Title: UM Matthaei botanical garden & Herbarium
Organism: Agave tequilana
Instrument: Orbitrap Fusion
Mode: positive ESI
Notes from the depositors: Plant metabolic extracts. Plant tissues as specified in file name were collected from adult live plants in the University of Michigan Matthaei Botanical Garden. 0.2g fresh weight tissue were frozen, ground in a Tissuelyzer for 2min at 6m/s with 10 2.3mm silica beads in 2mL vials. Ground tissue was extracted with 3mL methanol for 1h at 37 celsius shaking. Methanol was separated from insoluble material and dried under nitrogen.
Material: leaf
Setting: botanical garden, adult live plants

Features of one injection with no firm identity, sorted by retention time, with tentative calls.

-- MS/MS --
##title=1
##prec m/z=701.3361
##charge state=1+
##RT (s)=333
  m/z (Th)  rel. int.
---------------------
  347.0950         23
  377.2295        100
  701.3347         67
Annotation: Ion formula probably C32H54NaO15+. Estimated probability 0.73.
Peak assignments: 347.0950 C12H20NaO10+ | 377.2295 C20H34NaO5+ | 701.3347 C32H54NaO15+ (precursor)

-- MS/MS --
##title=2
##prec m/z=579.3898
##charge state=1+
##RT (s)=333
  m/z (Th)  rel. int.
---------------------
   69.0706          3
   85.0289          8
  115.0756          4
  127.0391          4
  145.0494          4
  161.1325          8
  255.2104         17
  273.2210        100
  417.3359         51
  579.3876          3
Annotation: Likely Timosaponin a1, CC1CCC2(OC1)OC1CC3C4CCC5CC(OC6OC(CO)C(O)C(O)C6O)CCC5(C)C4CCC3(C)C1C2C or a close isomer (C33H54O8, [M+H]+). Estimated probability 0.90.
Candidates, with the chance of each: Timosaponin a1, CC1CCC2(OC1)OC1CC3C4CCC5CC(OC6OC(CO)C(O)C(O)C6O)CCC5(C)C4CCC3(C)C1C2C as [M+H]+: 50% | Asparagoside B, CC(CCC1(O)OC2CC3C4CCC5CC(O)CCC5(C)C4CCC3(C)C2C1C)COC1OC(CO)C(O)C(O)C1O as [M+H-H2O]+: 5% | CC1CCC2(OC1)OC1CC3C4CCC5CC(OC(O)C(O)=C(O)C(O)CCO)CCC5(C)C4CCC3(C)C1C2C as [M+H]+: 3% | not listed: 42%
Peak assignments: 85.0289 C4H5O2+ | 161.1325 C12H17+ | 255.2104 C19H27+ | 273.2210 C19H29O+ | 417.3359 C27H45O3+ | 579.3876 C33H55O8+ (precursor)

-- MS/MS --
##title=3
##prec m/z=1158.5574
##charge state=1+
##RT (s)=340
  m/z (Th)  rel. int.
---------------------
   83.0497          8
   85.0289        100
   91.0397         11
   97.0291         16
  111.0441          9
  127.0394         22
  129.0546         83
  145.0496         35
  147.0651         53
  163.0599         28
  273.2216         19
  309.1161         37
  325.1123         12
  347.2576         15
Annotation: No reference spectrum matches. No formula scored well. Fragments with one fitting formula: 163.0599 C6H11O5+, 147.0651 C6H11O4+, 145.0496 C6H9O4+, 129.0546 C6H9O3+, 127.0394 C6H7O3+, 111.0441 C6H7O2+.

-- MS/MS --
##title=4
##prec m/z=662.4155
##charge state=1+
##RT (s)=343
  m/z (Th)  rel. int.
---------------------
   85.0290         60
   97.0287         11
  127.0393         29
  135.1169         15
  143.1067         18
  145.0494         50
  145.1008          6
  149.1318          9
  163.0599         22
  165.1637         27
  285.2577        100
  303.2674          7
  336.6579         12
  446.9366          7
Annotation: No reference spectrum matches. No formula scored well. Fragments with one fitting formula: 165.1637 C12H21+, 163.0599 C6H11O5+, 145.1008 C11H13+, 145.0494 C6H9O4+, 143.1067 C8H15O2+, 135.1169 C10H15+, 127.0393 C6H7O3+, 97.0287 C5H5O2+.

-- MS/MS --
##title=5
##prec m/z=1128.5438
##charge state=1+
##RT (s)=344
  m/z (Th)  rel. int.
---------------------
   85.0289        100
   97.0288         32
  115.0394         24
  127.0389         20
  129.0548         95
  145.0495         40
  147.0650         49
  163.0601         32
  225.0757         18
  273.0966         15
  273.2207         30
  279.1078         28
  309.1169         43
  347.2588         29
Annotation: Ion formula probably C51H86NO26+. Estimated probability 0.51.
Peak assignments: 85.0289 C4H5O2+ | 97.0288 C5H5O2+ | 115.0394 C5H7O3+ | 127.0389 C6H7O3+ | 129.0548 C6H9O3+ | 145.0495 C6H9O4+ | 147.0650 C6H11O4+ | 163.0601 C6H11O5+ | 225.0757 C11H13O5+ | 273.0966 C12H17O7+ | 273.2207 C19H29O+ | 279.1078 C11H19O8+ | 347.2588 C22H35O3+

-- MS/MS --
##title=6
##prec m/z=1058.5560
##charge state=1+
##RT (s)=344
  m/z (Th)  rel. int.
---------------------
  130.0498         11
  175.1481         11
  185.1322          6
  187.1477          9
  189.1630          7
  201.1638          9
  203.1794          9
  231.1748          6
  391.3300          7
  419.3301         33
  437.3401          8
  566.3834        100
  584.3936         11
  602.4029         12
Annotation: Ion formula probably C52H84NO21+. This ion alone may not settle the call. Some main peaks are unassigned, so the spectrum may be mixed.

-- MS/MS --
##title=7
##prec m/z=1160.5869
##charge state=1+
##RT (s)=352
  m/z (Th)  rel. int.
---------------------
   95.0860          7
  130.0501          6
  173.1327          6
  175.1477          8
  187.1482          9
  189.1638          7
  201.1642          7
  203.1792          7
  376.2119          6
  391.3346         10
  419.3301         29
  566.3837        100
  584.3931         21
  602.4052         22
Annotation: Ion formula probably C56H90NO24+. This ion alone may not settle the call. Some main peaks are unassigned, so the spectrum may be mixed.

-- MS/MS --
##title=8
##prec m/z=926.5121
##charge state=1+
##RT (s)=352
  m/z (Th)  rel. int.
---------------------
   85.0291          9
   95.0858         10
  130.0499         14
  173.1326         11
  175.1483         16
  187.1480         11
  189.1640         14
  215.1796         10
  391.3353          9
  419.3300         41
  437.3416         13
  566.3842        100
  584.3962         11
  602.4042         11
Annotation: Likely formula C47H75NO17 ([M+H]+, ion C47H76NO17+). Estimated probability 0.87.
Peak assignments: 85.0291 C4H5O2+ | 95.0858 C7H11+ | 130.0499 C5H8NO3+ | 173.1326 C13H17+ | 175.1483 C13H19+ | 187.1480 C14H19+ | 189.1640 C14H21+ | 215.1796 C16H23+ | 391.3353 C29H43+ | 419.3300 C30H43O+ | 437.3416 C30H45O2+ | 566.3842 C35H52NO5+ | 584.3962 C35H54NO6+ | 602.4042 C35H56NO7+

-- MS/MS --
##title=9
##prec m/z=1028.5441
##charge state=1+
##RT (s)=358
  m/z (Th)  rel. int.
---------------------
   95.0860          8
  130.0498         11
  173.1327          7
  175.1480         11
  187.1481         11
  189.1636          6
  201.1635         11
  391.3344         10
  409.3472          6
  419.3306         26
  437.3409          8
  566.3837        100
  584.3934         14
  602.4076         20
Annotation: Likely formula C51H81NO20 ([M+H]+, ion C51H82NO20+). Estimated probability 0.71.
Peak assignments: 95.0860 C7H11+ | 130.0498 C5H8NO3+ | 173.1327 C13H17+ | 175.1480 C13H19+ | 187.1481 C14H19+ | 189.1636 C14H21+ | 201.1635 C15H21+ | 409.3472 C29H45O+ | 419.3306 C30H43O+ | 437.3409 C30H45O2+ | 566.3837 C35H52NO5+ | 584.3934 C35H54NO6+

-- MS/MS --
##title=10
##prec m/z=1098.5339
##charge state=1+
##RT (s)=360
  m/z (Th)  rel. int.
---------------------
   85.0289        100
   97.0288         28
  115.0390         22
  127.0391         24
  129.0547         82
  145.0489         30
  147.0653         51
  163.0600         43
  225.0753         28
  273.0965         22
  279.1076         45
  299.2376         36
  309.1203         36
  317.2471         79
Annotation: Ion formula probably C50H84NO25+. Estimated probability 0.84.
Peak assignments: 85.0289 C4H5O2+ | 97.0288 C5H5O2+ | 115.0390 C5H7O3+ | 127.0391 C6H7O3+ | 129.0547 C6H9O3+ | 145.0489 C6H9O4+ | 147.0653 C6H11O4+ | 163.0600 C6H11O5+ | 225.0753 C11H13O5+ | 273.0965 C12H17O7+ | 279.1076 C11H19O8+ | 299.2376 C21H31O+ | 309.1203 C15H19NO6+• | 317.2471 C21H33O2+

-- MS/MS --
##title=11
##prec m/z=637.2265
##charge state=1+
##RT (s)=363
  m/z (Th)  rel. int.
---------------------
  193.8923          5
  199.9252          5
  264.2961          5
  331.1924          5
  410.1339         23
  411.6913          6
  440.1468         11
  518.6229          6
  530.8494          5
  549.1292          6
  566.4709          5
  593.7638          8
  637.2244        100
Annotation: Ion formula probably C32H38NaO12+.

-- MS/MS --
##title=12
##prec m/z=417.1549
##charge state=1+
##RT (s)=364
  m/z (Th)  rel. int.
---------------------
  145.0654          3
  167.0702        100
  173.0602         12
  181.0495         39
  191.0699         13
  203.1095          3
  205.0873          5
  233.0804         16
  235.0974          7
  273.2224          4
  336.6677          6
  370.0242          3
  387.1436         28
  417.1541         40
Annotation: [M+H-H2O]+ of C22H26O9; best candidate, uncertain: Ciwujiatone, COc1cc(C(=O)C2COC(c3cc(OC)c(O)c(OC)c3)C2CO)cc(OC)c1O. Estimated probability 0.58.
Candidates for C22H26O9 [M+H-H2O]+, with the chance of each: Ciwujiatone, COc1cc(C(=O)C2COC(c3cc(OC)c(O)c(OC)c3)C2CO)cc(OC)c1O: 58% | COc1cc(C2OCC3C2COC3(O)c2cc(OC)c(O)c(OC)c2)cc(OC)c1O (in silico): 3% | not listed: 39%
Peak assignments: 167.0702 C9H11O3+ | 173.0602 C11H9O2+ | 181.0495 C9H9O4+ | 191.0699 C11H11O3+ | 233.0804 C13H13O4+ | 235.0974 C13H15O4+ | 387.1436 C21H23O7+ | 417.1541 C22H25O8+ (precursor)

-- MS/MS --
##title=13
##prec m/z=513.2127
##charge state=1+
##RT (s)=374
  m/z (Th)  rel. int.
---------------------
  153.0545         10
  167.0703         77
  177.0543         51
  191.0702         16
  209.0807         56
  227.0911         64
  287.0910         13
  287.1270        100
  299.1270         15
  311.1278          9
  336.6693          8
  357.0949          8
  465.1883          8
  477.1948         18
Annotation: Ion formula probably C28H33O9+. Estimated probability 0.51.
Peak assignments: 153.0545 C8H9O3+ | 167.0703 C9H11O3+ | 177.0543 C10H9O3+ | 191.0702 C11H11O3+ | 209.0807 C11H13O4+ | 227.0911 C11H15O5+ | 287.0910 C16H15O5+ | 287.1270 C17H19O4+ | 299.1270 C18H19O4+ | 311.1278 C19H19O4+

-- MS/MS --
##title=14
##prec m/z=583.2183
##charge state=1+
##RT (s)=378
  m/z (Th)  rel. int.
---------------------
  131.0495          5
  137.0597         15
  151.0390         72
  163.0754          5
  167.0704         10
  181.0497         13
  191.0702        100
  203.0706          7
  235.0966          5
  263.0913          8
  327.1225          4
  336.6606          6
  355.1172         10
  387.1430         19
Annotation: Likely formula C31H34O11 ([M+H]+, ion C31H35O11+). Estimated probability 0.82.
Peak assignments: 131.0495 C9H7O+ | 137.0597 C8H9O2+ | 151.0390 C8H7O3+ | 163.0754 C10H11O2+ | 167.0704 C9H11O3+ | 181.0497 C9H9O4+ | 191.0702 C11H11O3+ | 203.0706 C12H11O3+ | 235.0966 C13H15O4+ | 263.0913 C14H15O5+ | 327.1225 C19H19O5+ | 355.1172 C20H19O6+ | 387.1430 C21H23O7+

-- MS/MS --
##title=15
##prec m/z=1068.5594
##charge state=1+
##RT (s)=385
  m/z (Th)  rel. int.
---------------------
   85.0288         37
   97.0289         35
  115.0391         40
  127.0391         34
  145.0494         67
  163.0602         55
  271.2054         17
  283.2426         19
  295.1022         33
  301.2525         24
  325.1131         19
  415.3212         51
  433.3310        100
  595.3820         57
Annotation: Tentatively CC1CCC2(OC1)OC1CC3C4CCC5CC(OC6OC(CO)C(OC7OC(CO)C(OC8OCC(O)C(O)C8O)C(O)C7OC7OC(CO)C(O)C(O)C7O)C(O)C6O)C(O)CC5(C)C4CCC3(C)C1C2C or a related isomer (C50H82O23, [M+NH4]+). Class: Steroids and steroid derivatives. Estimated probability 0.52.
Peak assignments: 85.0288 C4H5O2+ | 97.0289 C5H5O2+ | 115.0391 C5H7O3+ | 127.0391 C6H7O3+ | 145.0494 C6H9O4+ | 163.0602 C6H11O5+ | 271.2054 C19H27O+ | 283.2426 C21H31+ | 295.1022 C11H19O9+ | 301.2525 C21H33O+ | 325.1131 C12H21O10+ | 415.3212 C27H43O3+ | 433.3310 C27H45O4+

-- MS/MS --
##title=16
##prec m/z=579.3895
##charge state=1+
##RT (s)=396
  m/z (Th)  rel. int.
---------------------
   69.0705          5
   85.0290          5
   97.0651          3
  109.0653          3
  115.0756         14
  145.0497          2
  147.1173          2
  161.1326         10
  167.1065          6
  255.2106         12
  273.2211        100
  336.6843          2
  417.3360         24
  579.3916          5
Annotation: Likely Timosaponin a1, CC1CCC2(OC1)OC1CC3C4CCC5CC(OC6OC(CO)C(O)C(O)C6O)CCC5(C)C4CCC3(C)C1C2C or a close isomer (C33H54O8, [M+H]+). Estimated probability 0.90.
Candidates, with the chance of each: Timosaponin a1, CC1CCC2(OC1)OC1CC3C4CCC5CC(OC6OC(CO)C(O)C(O)C6O)CCC5(C)C4CCC3(C)C1C2C as [M+H]+: 50% | Asparagoside B, CC(CCC1(O)OC2CC3C4CCC5CC(O)CCC5(C)C4CCC3(C)C2C1C)COC1OC(CO)C(O)C(O)C1O as [M+H-H2O]+: 5% | CC1CCC2(OC1)OC1CC3C4CCC5CC(OC(O)C(O)=C(O)C(O)CCO)CCC5(C)C4CCC3(C)C1C2C as [M+H]+: 3% | not listed: 42%
Peak assignments: 69.0705 C5H9+ | 85.0290 C4H5O2+ | 115.0756 C6H11O2+ | 161.1326 C12H17+ | 167.1065 C10H15O2+ | 255.2106 C19H27+ | 273.2211 C19H29O+ | 417.3360 C27H45O3+ | 579.3916 C33H55O8+ (precursor)

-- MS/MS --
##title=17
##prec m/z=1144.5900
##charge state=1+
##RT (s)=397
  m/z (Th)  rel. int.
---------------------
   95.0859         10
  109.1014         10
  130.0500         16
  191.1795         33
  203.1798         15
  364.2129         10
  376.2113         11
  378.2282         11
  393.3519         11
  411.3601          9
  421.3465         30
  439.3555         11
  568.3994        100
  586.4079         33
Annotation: Composition C54H91NNaO23+; not identified further. This ion alone may not settle the call. Estimated probability 0.94.
Peak assignments: 95.0859 C7H11+ | 109.1014 C8H13+ | 130.0500 C5H8NO3+ | 191.1795 C14H23+ | 203.1798 C15H23+ | 364.2129 C20H30NO5+ | 376.2113 C21H30NO5+ | 378.2282 C21H32NO5+ | 393.3519 C29H45+ | 411.3601 C27H48NaO+ | 421.3465 C30H45O+ | 439.3555 C28H48NaO2+

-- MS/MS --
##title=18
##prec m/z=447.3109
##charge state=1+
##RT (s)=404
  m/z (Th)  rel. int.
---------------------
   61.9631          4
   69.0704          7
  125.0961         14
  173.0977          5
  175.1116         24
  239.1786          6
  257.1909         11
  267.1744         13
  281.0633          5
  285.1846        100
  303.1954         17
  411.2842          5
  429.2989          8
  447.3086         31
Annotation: Likely formula C27H42O5 ([M+H]+, ion C27H43O5+). Estimated probability 0.86.
Peak assignments: 69.0704 C5H9+ | 125.0961 C8H13O+ | 175.1116 C12H15O+ | 239.1786 C18H23+ | 257.1909 C18H25O+ | 285.1846 C19H25O2+ | 303.1954 C19H27O3+ | 429.2989 C27H41O4+ | 447.3086 C27H43O5+ (precursor)

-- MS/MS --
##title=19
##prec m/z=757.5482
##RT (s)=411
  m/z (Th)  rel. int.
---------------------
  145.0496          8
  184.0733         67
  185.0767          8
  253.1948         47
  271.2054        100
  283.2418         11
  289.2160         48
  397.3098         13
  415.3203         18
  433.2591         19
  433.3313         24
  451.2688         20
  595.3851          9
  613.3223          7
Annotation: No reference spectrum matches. Formula candidates: C43H73N4O7+ 0.15. Fragments with one fitting formula: 145.0496 C6H9O4+.

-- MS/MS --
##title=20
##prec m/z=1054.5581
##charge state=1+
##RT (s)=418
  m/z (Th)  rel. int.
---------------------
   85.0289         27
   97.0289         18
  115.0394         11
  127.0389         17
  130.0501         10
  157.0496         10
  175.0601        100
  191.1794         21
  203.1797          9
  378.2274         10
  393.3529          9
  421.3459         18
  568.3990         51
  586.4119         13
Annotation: Ion formula probably C53H84NO20+. This ion alone may not settle the call. Estimated probability 0.72.
Peak assignments: 85.0289 C4H5O2+ | 97.0289 C5H5O2+ | 115.0394 C5H7O3+ | 127.0389 C6H7O3+ | 130.0501 C5H8NO3+ | 157.0496 C7H9O4+ | 175.0601 C7H11O5+ | 191.1794 C14H23+ | 203.1797 C15H23+ | 378.2274 C21H32NO5+ | 421.3459 C30H45O+ | 586.4119 C35H56NO6+

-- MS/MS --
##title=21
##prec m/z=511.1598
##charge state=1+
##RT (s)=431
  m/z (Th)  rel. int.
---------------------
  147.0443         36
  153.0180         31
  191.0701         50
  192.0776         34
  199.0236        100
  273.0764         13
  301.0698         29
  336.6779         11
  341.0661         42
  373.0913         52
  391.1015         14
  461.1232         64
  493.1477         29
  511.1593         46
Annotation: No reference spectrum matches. Formula candidates: C26H24N4NaO6+ 0.17. Losses from the precursor: H2O to 493.1477.

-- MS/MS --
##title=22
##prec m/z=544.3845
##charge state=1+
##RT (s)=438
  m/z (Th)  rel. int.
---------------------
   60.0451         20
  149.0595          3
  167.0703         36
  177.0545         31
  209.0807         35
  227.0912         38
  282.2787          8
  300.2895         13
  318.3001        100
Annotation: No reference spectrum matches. Formula candidates: C29H54NO8+ 0.68. Under C29H54NO8+: assigned ions: 318.3001 C18H40NO3+, 300.2895 C18H38NO2+, 282.2787 C18H36NO+, 227.0912 C11H15O5+, 209.0807 C11H13O4+, 177.0545 C10H9O3+, 167.0703 C9H11O3+, 60.0451 C2H6NO+.

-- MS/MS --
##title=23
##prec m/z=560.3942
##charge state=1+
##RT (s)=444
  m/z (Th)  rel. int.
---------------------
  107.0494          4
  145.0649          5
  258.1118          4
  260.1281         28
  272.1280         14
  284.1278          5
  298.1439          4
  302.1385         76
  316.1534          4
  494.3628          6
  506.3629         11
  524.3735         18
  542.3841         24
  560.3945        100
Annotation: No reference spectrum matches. Formula candidates: C33H54NO6+ 0.90. Under C33H54NO6+: peaks explained: 542.3841 C33H52NO5+, 524.3735 C33H50NO4+, 506.3629 C33H48NO3+, 494.3628 C32H48NO3+, 316.1534 C18H22NO4+, 302.1385 C17H20NO4+, 298.1439 C18H20NO3+, 284.1278 C17H18NO3+, 272.1280 C16H18NO3+, 260.1281 C15H18NO3+, 258.1118 C15H16NO3+, 145.0649 C10H9O+, 107.0494 C7H7O+. Losses from the precursor: H2O to 542.3841, 2 H2O to 524.3735, 3 H2O to 506.3629.

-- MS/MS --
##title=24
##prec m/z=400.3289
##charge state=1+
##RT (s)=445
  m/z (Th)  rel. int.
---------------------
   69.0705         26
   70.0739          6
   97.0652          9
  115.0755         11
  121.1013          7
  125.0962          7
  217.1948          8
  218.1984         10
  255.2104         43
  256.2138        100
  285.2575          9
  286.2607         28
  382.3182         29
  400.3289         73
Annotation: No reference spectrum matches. No formula scored well. Losses from the precursor: H2O to 382.3182. Fragments with one fitting formula: 125.0962 C8H13O+, 121.1013 C9H13+, 115.0755 C6H11O2+, 97.0652 C6H9O+.

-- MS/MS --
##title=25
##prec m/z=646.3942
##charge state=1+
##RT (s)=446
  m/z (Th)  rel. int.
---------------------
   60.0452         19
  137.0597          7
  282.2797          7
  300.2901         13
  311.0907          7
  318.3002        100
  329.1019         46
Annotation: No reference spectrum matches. Formula candidates: C36H56NO9+ 0.11. Fragments with one fitting formula: 137.0597 C8H9O2+.

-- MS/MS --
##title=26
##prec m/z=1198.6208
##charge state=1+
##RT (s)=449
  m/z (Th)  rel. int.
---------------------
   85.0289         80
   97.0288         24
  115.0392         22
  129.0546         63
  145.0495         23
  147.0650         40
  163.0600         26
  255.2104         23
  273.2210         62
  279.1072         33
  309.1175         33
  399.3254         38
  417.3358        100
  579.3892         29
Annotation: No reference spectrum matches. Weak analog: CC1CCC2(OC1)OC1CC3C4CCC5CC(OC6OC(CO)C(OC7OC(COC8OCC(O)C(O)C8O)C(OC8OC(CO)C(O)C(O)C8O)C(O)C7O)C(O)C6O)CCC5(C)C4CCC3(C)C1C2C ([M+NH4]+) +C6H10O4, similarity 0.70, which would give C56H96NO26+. No formula scored well. Fragments with one fitting formula: 163.0600 C6H11O5+, 147.0650 C6H11O4+, 145.0495 C6H9O4+, 129.0546 C6H9O3+, 115.0392 C5H7O3+, 97.0288 C5H5O2+.

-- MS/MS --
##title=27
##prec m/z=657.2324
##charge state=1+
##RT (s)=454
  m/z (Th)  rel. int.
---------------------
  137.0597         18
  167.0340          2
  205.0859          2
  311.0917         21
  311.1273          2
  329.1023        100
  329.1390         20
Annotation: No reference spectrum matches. Formula candidates: C37H37O11+ 0.12. Fragments with one fitting formula: 137.0597 C8H9O2+.

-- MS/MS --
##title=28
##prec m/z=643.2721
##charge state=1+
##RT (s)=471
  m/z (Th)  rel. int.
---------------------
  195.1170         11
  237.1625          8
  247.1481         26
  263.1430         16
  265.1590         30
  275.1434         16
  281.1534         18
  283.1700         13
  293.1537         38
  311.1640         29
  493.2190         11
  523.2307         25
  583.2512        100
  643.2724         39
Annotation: Ion formula probably C32H44NaO12+. A better scan would help confirm this. Estimated probability 0.63.
Peak assignments: 195.1170 C15H15+ | 247.1481 C19H19+ | 263.1430 C19H19O+ | 265.1590 C19H21O+ | 275.1434 C20H19O+ | 281.1534 C19H21O2+ | 283.1700 C19H23O2+ | 293.1537 C20H21O2+ | 311.1640 C20H23O3+ | 493.2190 C27H34NaO7+ | 523.2307 C28H36NaO8+ | 583.2512 C30H40NaO10+ | 643.2724 C32H44NaO12+ (precursor)

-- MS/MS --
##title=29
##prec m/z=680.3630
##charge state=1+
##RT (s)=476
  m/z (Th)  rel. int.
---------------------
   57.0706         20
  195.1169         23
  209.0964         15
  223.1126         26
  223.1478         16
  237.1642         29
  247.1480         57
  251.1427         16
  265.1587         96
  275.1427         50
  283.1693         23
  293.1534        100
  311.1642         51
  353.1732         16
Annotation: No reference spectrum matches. No formula scored well.
